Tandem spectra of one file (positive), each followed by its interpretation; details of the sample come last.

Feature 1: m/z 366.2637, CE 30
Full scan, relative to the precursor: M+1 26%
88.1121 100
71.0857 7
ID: Ion formula probably C21H36NO4+. tR 7.3 min.
Peaks: m/z 71.0857 C5H11+; m/z 88.1121 C5H14N+

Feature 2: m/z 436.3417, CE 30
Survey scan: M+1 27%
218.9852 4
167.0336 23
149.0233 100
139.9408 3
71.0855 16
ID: C26H46NO4+; most likely C26H42O4 as [M+NH4]+. No structure assigned. Likely class: Benzene and substituted derivatives. tR 7.3 min.
Structure candidates for C26H42O4 [M+NH4]+, most likely first: Dinonyl phthalate, CCCCCCCCCOC(=O)c1ccccc1C(=O)OCCCCCCCCC (11%); Octyl decyl phthalate, CCCCCCCCCCOC(=O)c1ccccc1C(=O)OCCCCCCCC (5%); 1-O-heptyl 2-O-undecyl benzene-1,2-dicarboxylate, CCCCCCCCCCCOC(=O)c1ccccc1C(=O)OCCCCCCC (4%); bis(2-ethylheptyl) benzene-1,2-dicarboxylate, CCCCCC(CC)COC(=O)c1ccccc1C(=O)OCC(CC)CCCCC (3%); something else (77%)
Peaks: m/z 71.0855 C5H11+; m/z 149.0233 C8H5O3+; m/z 167.0336 C8H7O4+

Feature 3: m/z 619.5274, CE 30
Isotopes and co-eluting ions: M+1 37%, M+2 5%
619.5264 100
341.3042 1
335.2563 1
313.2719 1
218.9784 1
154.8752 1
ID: Composition C37H72NaO5+; not identified further. A better scan would help confirm this. tR 7.4 min.

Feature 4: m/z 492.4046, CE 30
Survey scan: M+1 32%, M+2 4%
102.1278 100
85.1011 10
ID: Ion formula probably C30H54NO4+. tR 7.4 min.
Peaks: m/z 85.1011 C6H13+; m/z 102.1278 C6H16N+

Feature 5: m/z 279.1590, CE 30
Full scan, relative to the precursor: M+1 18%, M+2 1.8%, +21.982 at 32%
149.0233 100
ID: Tentatively Dibutyl phthalate, CCCCOC(=O)c1ccccc1C(=O)OCCCC or a related isomer (C16H22O4, [M+H]+). Likely class: Benzene and substituted derivatives. tR 7.4 min.
Structure candidates for C16H22O4 [M+H]+, most likely first: Dibutyl phthalate, CCCCOC(=O)c1ccccc1C(=O)OCCCC (44%); Diisobutyl phthalate, CC(C)COC(=O)c1ccccc1C(=O)OCC(C)C (6%); Octyl hydrogen phthalate, CCCCCCCCOC(=O)c1ccccc1C(=O)O (4%); Butyl isobutyl phthalate, CCCCOC(=O)c1ccccc1C(=O)OCC(C)C (3%); something else (43%)
Peaks: m/z 149.0233 C8H5O3+

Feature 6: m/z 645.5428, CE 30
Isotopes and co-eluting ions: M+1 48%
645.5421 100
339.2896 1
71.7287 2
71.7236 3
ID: Composition C39H74NaO5+; not identified further. Another ion of the same compound would help confirm this. tR 7.4 min.

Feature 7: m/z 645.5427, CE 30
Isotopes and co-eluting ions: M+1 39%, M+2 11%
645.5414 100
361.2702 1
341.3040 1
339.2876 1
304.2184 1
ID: Ion formula probably C39H74NaO5+. tR 7.4 min.
Peaks: m/z 339.2876 C19H40NaO3+; m/z 341.3040 C21H41O3+; m/z 361.2702 C21H38NaO3+; m/z 645.5414 precursor

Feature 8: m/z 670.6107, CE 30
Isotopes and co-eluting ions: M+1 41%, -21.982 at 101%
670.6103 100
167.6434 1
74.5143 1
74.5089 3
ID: Composition C42H81NNaO3+; not identified further. Another ion of the same compound would help confirm this. tR 7.4 min.

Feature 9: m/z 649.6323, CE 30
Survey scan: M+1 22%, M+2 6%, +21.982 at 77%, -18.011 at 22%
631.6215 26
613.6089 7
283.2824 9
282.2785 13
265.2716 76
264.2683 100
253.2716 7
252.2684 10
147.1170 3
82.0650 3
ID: Tentatively the lipid Cer 42:2;O2 (C42H81NO3, [M+H]+). The selected precursor is its M+1 isotope peak. tR 7.5 min.

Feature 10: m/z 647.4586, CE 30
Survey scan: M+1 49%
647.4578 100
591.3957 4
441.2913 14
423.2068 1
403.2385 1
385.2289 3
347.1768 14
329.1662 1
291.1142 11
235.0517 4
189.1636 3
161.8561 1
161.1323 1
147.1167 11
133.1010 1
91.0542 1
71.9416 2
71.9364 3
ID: Tentatively Irgafos 168, CC(C)(C)c1ccc(OP(Oc2ccc(C(C)(C)C)cc2C(C)(C)C)Oc2ccc(C(C)(C)C)cc2C(C)(C)C)c(C(C)(C)C)c1 (C42H63O3P, [M+H]+). Likely class: Benzene and substituted derivatives. tR 7.5 min.
Structure candidates for C42H63O3P [M+H]+, most likely first: Irgafos 168, CC(C)(C)c1ccc(OP(Oc2ccc(C(C)(C)C)cc2C(C)(C)C)Oc2ccc(C(C)(C)C)cc2C(C)(C)C)c(C(C)(C)C)c1 (62%); tris(3,5-ditert-butylphenyl) phosphite, CC(C)(C)c1cc(OP(Oc2cc(C(C)(C)C)cc(C(C)(C)C)c2)Oc2cc(C(C)(C)C)cc(C(C)(C)C)c2)cc(C(C)(C)C)c1 (4%); something else (34%)
Peaks: m/z 91.0542 C7H7+; m/z 133.1010 C10H13+; m/z 147.1167 C11H15+; m/z 161.1323 C12H17+; m/z 189.1636 C14H21+; m/z 235.0517 C12H12O3P+; m/z 291.1142 C16H20O3P+; m/z 347.1768 C20H28O3P+; m/z 403.2385 C24H36O3P+; m/z 591.3957 C38H56O3P+; m/z 647.4578 precursor

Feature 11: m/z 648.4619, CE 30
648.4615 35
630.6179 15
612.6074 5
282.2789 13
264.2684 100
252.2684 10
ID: Composition C42H64O3P+; not identified further. The selected precursor is its M+1 isotope peak. The spectrum may be mixed. tR 7.5 min.

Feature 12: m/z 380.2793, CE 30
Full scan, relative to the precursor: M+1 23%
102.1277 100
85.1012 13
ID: Ion formula probably C22H38NO4+. tR 7.5 min.
Peaks: m/z 85.1012 C6H13+; m/z 102.1277 C6H16N+

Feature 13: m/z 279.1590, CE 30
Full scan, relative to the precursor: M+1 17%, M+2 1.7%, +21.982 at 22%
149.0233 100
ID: Tentatively Dibutyl phthalate, CCCCOC(=O)c1ccccc1C(=O)OCCCC or a related isomer (C16H22O4, [M+H]+). Likely class: Benzene and substituted derivatives. tR 7.5 min.
Structure candidates for C16H22O4 [M+H]+, most likely first: Dibutyl phthalate, CCCCOC(=O)c1ccccc1C(=O)OCCCC (44%); Diisobutyl phthalate, CC(C)COC(=O)c1ccccc1C(=O)OCC(C)C (6%); Octyl hydrogen phthalate, CCCCCCCCOC(=O)c1ccccc1C(=O)O (5%); MEHP, CCCCC(CC)COC(=O)c1ccccc1C(=O)O (4%); something else (41%)
Peaks: m/z 149.0233 C8H5O3+

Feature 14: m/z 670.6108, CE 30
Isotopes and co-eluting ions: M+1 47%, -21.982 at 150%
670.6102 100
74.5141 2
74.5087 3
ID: Composition C42H81NNaO3+; not identified further. Another ion of the same compound would help confirm this. tR 7.5 min.

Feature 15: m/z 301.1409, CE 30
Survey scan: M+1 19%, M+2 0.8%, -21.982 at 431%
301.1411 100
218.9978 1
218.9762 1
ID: Ion formula probably C16H22NaO4+. A better scan would help confirm this. tR 7.5 min.

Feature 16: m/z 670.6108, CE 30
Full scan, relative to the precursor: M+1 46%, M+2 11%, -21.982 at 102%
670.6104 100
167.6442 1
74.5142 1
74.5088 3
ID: Composition C42H81NNaO3+; not identified further. Another ion of the same compound would help confirm this. tR 7.5 min.

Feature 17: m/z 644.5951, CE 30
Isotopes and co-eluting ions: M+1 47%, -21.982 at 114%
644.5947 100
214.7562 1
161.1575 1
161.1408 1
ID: Composition C40H79NNaO3+; not identified further. Another ion of the same compound would help confirm this. tR 7.5 min.

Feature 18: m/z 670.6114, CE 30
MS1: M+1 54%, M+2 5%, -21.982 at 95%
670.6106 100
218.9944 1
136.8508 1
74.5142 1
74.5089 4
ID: Composition C42H81NNaO3+; not identified further. Another ion of the same compound would help confirm this. tR 7.6 min.

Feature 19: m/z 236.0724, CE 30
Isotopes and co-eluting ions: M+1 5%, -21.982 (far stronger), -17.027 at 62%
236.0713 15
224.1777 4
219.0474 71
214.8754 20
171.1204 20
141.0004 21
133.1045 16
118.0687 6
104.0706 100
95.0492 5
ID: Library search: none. No confident formula. Small ions: 104.0706 C4H10NO2+, 95.0492 C6H7O+. tR 7.7 min.

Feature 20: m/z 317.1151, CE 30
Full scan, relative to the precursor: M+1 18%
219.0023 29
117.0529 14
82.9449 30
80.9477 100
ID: Composition C16H22KO4+; not identified further. Another ion of the same compound would help confirm this. Much of the strong signal is not assigned to this ion. tR 7.7 min.

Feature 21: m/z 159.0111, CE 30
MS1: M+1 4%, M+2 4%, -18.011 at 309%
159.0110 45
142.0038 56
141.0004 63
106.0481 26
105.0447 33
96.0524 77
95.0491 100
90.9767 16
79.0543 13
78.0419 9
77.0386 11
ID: C6H6O3S, seen as [M+H]+; assigned to Benzenesulfonic acid, O=S(=O)(O)c1ccccc1. tR 7.7 min.

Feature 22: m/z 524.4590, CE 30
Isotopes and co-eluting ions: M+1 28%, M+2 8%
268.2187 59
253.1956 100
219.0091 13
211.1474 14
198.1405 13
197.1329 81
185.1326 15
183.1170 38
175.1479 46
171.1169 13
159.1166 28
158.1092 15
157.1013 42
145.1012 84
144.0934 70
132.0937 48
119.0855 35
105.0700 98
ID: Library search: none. Ranked ion formulas (unconfirmed): C32H63NO2P+, score 0.51. Small ions: 171.1169 C13H15+, 159.1166 C12H15+, 157.1013 C12H13+, 145.1012 C11H13+, 119.0855 C9H11+, 105.0700 C8H9+. tR 7.7 min.

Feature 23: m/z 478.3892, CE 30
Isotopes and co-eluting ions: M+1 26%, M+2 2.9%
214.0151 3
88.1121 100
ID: Ion formula probably C29H52NO4+. Likely class: Steroids and steroid derivatives. tR 7.7 min.
Peaks: m/z 88.1121 C5H14N+

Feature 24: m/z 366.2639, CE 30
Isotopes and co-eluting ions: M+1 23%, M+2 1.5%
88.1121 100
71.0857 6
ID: Ion formula probably C21H36NO4+. tR 7.7 min.
Peaks: m/z 71.0857 C5H11+; m/z 88.1121 C5H14N+

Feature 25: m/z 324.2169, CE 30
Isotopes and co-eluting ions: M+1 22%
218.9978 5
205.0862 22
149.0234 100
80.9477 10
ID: C18H30NO4+; most likely C18H26O4 as [M+NH4]+. No structure assigned. Likely class: Benzene and substituted derivatives. A better scan would help confirm this. tR 7.8 min.
Peaks: m/z 149.0234 C8H5O3+

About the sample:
Species: Homo sapiens
Instrument: Thermo Q Exactive HF hybrid Orbitrap
Treatment: fatty acid supplementation
Genotype: HADHA mutant
Material: iPSC-derived cardiomyocytes
Mass range: lowmz
Method: reversed phase C18, positive mode
Time: 6 days
Title: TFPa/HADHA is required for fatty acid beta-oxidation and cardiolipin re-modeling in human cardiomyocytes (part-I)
